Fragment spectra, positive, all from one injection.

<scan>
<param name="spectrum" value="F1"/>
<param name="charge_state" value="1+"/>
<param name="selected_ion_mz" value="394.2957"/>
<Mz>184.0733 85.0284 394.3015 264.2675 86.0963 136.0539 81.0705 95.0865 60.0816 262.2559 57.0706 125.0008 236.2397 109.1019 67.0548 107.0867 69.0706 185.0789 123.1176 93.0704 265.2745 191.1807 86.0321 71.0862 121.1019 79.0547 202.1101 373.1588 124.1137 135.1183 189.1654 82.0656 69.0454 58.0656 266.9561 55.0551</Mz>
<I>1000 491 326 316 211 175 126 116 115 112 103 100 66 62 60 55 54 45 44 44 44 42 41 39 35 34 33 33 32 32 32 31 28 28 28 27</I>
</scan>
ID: By mass alone: 109.1019 C8H13+, 86.0963 C5H12N+, 85.0284 C4H5O2+, 81.0705 C6H9+, 69.0706 C5H9+, 67.0548 C5H7+, 57.0706 C4H9+. Often a marker: 85.0284 (the acylcarnitine marker); isomers are possible. No confident formula. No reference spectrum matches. tR 4.7 min.

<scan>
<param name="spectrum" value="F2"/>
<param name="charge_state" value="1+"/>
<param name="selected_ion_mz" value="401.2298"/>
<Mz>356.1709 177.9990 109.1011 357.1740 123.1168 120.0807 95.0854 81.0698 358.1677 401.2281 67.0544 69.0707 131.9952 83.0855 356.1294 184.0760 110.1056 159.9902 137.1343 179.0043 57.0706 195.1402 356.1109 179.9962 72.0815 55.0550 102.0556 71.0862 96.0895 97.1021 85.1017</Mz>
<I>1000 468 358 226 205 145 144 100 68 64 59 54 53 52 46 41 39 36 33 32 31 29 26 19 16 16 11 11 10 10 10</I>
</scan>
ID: Neutral losses: C2H7N to 356.1709. By mass alone: 123.1168 C9H15+, 120.0807 C8H10N+, 109.1011 C8H13+, 95.0854 C7H11+, 83.0855 C6H11+, 81.0698 C6H9+, 67.0544 C5H7+. No confident formula. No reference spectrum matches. tR 4.7 min.

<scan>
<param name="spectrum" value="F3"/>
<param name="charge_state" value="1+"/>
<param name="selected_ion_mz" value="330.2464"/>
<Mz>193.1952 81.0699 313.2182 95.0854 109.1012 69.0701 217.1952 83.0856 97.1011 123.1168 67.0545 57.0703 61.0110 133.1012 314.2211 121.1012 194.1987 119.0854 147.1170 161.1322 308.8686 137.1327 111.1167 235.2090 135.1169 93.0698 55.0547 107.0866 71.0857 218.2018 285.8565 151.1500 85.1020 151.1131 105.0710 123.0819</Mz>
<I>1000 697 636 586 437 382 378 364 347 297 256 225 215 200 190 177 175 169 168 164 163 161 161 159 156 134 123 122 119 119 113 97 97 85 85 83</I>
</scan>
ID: Candidate ion formulas, none certain: C18H36NO2S+, score 0.53. Top candidate: [M+H]+ of C18H35NO2S. Assuming C18H36NO2S+: fragments: 313.2182 C18H33O2S+, 217.1952 C16H25+, 193.1952 C14H25+, 161.1322 C12H17+, 147.1170 C11H15+, 137.1327 C10H17+, 135.1169 C10H15+, 133.1012 C10H13+, 123.1168 C9H15+, 121.1012 C9H13+, 119.0854 C9H11+, 111.1167 C8H15+, 109.1012 C8H13+, 97.1011 C7H13+, 95.0854 C7H11+, 93.0698 C7H9+, 85.1020 C6H13+, 83.0856 C6H11+, 81.0699 C6H9+, 71.0857 C5H11+, 69.0701 C5H9+, 67.0545 C5H7+, 61.0110 C2H5S+, 57.0703 C4H9+, 55.0547 C4H7+. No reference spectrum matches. tR 4.7 min.

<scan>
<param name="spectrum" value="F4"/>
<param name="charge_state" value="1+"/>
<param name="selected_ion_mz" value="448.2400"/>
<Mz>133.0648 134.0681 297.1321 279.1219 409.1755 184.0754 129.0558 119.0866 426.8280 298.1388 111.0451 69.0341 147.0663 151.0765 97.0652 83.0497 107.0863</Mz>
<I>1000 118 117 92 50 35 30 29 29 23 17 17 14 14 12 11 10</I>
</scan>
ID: No confident formula. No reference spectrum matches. tR 4.7 min.

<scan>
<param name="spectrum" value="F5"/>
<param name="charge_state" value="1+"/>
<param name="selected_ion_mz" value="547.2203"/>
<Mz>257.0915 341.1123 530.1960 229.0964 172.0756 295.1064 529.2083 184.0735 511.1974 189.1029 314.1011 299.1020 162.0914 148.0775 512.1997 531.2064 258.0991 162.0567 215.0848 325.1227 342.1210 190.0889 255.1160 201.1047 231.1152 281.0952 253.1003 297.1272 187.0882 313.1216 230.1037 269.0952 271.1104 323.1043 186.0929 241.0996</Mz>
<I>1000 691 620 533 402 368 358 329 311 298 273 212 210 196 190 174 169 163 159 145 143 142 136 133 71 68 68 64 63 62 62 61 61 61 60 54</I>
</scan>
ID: Neutral losses: H2O to 529.2083, 2 H2O to 511.1974. Candidate ion formulas, none certain: C32H32N2NaO5+, score 0.14; C28H36ClN2O7+, score 0.11. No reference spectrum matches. tR 4.7 min.

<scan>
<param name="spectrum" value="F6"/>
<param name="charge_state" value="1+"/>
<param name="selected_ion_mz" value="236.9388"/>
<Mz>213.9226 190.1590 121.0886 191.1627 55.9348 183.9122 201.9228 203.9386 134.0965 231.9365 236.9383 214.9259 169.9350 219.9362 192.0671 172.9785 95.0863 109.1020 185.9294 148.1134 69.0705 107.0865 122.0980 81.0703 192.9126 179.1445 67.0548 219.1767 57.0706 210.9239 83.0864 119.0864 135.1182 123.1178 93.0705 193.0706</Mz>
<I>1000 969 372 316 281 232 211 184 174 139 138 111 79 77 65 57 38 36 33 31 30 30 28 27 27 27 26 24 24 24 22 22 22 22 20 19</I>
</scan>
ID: Likely iron adduct ion: FeC4H7NO5S+. Confidence 0.70. tR 4.7 min.

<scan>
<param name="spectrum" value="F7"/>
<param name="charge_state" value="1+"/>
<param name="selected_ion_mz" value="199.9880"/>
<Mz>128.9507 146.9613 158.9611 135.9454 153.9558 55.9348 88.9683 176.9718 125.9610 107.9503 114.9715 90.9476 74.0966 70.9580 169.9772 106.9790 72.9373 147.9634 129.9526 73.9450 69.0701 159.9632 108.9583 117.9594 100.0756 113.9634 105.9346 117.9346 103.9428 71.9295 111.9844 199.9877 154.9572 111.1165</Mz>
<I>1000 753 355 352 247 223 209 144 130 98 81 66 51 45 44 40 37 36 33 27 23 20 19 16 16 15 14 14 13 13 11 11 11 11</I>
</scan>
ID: Reads as inorganic or metal-containing ion. Confidence 0.80. tR 4.7 min.

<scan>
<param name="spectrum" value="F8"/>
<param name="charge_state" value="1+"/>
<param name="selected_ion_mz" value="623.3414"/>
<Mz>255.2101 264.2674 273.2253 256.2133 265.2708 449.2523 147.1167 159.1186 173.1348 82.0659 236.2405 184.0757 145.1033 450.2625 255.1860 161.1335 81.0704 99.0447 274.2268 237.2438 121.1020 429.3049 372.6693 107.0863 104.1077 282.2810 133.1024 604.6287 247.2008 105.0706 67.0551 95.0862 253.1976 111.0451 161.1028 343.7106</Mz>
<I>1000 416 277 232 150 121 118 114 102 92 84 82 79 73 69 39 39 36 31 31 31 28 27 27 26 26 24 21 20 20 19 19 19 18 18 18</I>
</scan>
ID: The ion is C33H51O11+. A better scan would help confirm this. Some main peaks are unassigned, so the spectrum may be mixed. tR 4.7 min.

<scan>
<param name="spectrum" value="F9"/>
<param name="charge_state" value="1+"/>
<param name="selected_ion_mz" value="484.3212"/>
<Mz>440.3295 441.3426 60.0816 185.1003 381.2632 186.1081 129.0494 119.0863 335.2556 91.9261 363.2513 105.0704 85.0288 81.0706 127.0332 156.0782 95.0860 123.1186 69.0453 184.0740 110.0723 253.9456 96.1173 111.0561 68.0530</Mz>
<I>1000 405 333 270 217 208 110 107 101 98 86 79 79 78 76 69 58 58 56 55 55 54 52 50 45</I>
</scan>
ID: By mass alone: 105.0704 C8H9+, 95.0860 C7H11+, 85.0288 C4H5O2+, 81.0706 C6H9+, 69.0453 C3H5N2+, 60.0816 C3H10N+. No confident formula. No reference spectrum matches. tR 4.8 min.

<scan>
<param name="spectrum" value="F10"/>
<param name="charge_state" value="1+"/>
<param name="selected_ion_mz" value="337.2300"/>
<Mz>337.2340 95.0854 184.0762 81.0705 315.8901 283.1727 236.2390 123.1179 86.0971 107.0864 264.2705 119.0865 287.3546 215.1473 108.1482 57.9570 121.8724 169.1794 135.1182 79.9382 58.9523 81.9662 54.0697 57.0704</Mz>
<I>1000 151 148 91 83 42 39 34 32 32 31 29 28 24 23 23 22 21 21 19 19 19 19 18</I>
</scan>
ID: By mass alone: 95.0854 C7H11+, 86.0971 C5H12N+, 81.0705 C6H9+, 57.0704 C4H9+. No confident formula. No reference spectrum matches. tR 4.8 min.

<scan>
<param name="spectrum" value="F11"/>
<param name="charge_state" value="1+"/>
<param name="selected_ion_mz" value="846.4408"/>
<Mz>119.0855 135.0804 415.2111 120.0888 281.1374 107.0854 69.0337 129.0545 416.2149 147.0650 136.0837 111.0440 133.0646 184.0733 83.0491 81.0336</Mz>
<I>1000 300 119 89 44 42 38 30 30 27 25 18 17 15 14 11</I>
<ion>"C9H11+" "C9H11O+" "C24H31O6+" "" "C15H21O5+" "C8H11+" "" "" "" "" "" "" "" "" "" ""</ion>
</scan>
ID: Tentative composition C48H64NO12+. This ion alone may not settle the call. Confidence 0.69. tR 4.8 min.

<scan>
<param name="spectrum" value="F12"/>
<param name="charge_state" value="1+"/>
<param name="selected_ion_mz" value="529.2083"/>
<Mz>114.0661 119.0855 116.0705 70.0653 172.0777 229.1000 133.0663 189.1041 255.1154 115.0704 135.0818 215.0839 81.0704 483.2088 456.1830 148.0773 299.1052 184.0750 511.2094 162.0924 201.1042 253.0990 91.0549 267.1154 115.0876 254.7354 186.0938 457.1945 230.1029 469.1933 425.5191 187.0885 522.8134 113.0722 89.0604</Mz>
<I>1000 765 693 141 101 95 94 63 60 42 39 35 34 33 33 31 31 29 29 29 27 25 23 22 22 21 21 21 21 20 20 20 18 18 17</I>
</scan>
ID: By mass alone: 119.0855 C9H11+, 116.0705 C5H10NO2+, 114.0661 C4H8N3O+, 70.0653 C4H8N+. No confident formula. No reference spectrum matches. tR 4.8 min.

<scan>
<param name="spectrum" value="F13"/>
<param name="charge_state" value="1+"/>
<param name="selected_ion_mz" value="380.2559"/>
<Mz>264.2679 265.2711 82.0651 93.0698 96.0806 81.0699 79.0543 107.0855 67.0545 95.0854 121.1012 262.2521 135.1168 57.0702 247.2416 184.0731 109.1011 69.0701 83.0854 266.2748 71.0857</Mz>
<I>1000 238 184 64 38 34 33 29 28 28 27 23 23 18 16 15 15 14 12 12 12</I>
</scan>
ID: Probably SPBP 18:1;O2, C18H38NO5P, as [M+H]+. tR 4.8 min.

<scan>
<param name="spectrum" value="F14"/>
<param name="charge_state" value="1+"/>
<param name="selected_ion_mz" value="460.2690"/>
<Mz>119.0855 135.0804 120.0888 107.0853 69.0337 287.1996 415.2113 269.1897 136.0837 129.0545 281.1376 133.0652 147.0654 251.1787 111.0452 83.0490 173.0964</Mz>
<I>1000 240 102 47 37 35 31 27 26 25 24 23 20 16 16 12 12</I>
<ion>"C9H11+" "C9H11O+" "" "C8H11+" "" "" "" "" "" "" "" "" "" "" "" "" ""</ion>
</scan>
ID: Ion C26H38NO6+, likely [M+NH4]+ of C26H34O6; structure open. A better scan would help confirm this. Confidence 0.74. tR 4.8 min.

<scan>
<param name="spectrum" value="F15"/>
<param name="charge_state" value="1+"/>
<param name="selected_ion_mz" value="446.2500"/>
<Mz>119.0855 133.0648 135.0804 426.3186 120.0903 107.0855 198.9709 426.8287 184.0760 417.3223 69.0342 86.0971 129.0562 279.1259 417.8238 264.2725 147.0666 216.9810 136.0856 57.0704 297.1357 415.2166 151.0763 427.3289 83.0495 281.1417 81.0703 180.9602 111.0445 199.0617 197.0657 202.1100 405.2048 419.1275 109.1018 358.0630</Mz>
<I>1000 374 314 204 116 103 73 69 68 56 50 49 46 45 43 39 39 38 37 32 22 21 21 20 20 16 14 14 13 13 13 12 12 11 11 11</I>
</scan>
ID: By mass alone: 135.0804 C9H11O+, 119.0855 C9H11+, 107.0855 C8H11+. No confident formula. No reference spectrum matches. tR 4.8 min.

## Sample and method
Species: Homo sapiens
Instrument: Q Exactive
Preparation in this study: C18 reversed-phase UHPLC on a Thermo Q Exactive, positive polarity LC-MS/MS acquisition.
Method: C18 RP-UHPLC, positive mode, Q Exactive
Material: blood plasma
Project: ONR HumanStudy
Keywords: Sleep
